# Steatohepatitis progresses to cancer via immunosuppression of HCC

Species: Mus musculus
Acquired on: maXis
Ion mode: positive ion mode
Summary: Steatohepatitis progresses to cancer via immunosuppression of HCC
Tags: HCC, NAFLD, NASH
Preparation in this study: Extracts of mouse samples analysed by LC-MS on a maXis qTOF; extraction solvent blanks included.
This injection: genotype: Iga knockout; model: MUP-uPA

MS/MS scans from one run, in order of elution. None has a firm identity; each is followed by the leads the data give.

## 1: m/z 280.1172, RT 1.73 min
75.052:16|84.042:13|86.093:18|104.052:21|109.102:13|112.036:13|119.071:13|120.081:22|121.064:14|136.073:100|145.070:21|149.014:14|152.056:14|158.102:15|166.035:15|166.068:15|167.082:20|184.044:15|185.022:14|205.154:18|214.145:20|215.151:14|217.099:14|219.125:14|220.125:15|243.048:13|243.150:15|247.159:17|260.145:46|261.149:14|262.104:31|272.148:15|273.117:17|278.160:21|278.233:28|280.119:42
Ion formula probably C14H18NO5+. A better scan would help confirm this. Some main peaks are unassigned, so the spectrum may be mixed.

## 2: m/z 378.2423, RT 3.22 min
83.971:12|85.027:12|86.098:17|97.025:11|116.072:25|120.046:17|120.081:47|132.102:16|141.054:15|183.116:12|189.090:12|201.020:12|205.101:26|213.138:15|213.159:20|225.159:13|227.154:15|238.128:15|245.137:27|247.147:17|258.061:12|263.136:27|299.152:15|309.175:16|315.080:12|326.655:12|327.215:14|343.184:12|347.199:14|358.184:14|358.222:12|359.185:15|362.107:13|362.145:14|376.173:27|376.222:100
Ion formula C20H32N3O4+; adduct and structure open. A better scan would help confirm this.

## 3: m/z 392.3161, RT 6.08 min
105.070:6 "C8H9+"|121.104:8|133.102:14 "C10H13+"|135.116:6 "C10H15+"|149.132:10 "C11H17+"|157.098:6|159.118:11|161.131:17 "C12H17+"|171.115:6 "C13H15+"|177.121:7|189.163:6 "C14H21+"|199.147:10 "C15H19+"|201.160:6|213.166:11|215.177:11|229.157:5|241.194:6|245.159:5|248.166:5 "C15H22NO2+"|310.253:6 "C22H32N+ loss of C2H10O3"|319.198:5|321.253:7|321.269:6|336.241:7|337.258:16|339.268:29 "C24H35O+ loss of 2 H2O + NH3"|354.252:8|355.264:62|356.261:21|356.295:100 "C24H38NO+ loss of 2 H2O"|357.297:19|372.269:6|373.279:50|374.305:19 "C24H40NO2+ loss of H2O"|375.307:8|390.267:8
C24H42NO3+; most likely C24H41NO3 as [M+H]+. No structure assigned. Class: Steroids and steroid derivatives.
Ranked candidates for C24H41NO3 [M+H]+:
- CC(CCC(N)=O)C1CCC2C3CCC4CC(O)CCC4(C)C3CC(O)C12C (20%)
- CC(CCC(N)=O)C1CCC2C3C(O)CC4CC(O)CCC4(C)C3CCC12C (13%)
- not listed (67%)

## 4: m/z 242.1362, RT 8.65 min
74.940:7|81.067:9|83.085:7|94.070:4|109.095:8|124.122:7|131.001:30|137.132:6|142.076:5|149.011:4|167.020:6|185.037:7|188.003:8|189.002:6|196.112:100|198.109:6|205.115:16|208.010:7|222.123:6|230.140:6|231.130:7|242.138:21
Fragments with one fitting formula: 83.085 C6H11+.

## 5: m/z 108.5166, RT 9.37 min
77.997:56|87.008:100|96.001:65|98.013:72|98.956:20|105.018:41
Unassigned.

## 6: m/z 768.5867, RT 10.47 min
86.094:8|97.101:4|146.982:15 "C2H5NaO4P+"|147.118:3|184.035:3|184.074:100|206.156:3|268.176:2|339.287:6|433.232:4|440.317:3|443.102:5|454.295:3|464.280:5|465.302:2|514.309:2|525.766:2|529.212:3|563.538:17|564.525:3|583.458:3|584.506:3|585.524:8|623.782:2|627.536:8|628.543:4|707.481:7|709.517:29 "C39H75NaO7P+ loss of C3H9N"|710.516:12|711.558:2|714.431:3|765.471:5|765.559:6|766.559:11|766.913:3|768.590:62 "precursor"
Ion formula probably C42H84NNaO7P+. Class: Glycerophospholipids.

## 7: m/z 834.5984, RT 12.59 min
99.076:2|125.000:3|146.978:3|184.073:100 "C5H15NO4P+"|185.075:6|186.078:3|244.168:2|273.173:3|496.327:3|649.521:4 "C43H69O4+"|773.502:4|774.514:2|775.548:3|831.518:3|832.578:7|834.601:44 "precursor"
C48H85NO8P+; most likely C48H84NO8P as [M+H]+. No structure assigned. Class: Glycerophospholipids. A better scan would help confirm this.

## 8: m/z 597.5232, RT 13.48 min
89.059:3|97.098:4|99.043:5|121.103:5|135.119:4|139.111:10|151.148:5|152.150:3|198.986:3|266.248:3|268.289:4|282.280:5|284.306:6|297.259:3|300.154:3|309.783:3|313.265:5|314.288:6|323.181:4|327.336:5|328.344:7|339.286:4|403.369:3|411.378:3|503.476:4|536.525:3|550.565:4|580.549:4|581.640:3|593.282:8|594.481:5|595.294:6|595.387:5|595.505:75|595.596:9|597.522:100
Fragments with one fitting formula: 151.148 C11H19+. Tentative formulas, best first: C35H69N2O5+, score 0.08.

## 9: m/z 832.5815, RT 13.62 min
117.086:8|146.983:21 "C4H4O4P+"|175.134:6 "C9H19O3+"|184.076:16 "C12H10NO+"|186.120:7|247.833:4|253.920:4|264.182:4 "C12H26NO5+"|291.223:4|339.286:6 "C19H40NaO3+"|341.297:7|351.216:4|351.733:4|388.299:4|402.945:4|439.303:4|521.855:4|525.345:4|528.321:4 "C29H48NNaO4P+"|612.423:9|627.542:4|628.536:5 "C35H76NNaO4P+"|638.452:4|641.940:4|649.518:45|650.519:11|651.529:8|773.458:8|773.514:14 "C43H75NaO8P+ loss of C3H9N"|774.514:22|783.440:4|784.184:4|795.555:4|828.570:6|830.854:4|832.581:100 "precursor"
C46H84NNaO8P+; most likely C46H84NO8P as [M+Na]+. No structure assigned. Class: Glycerophospholipids.
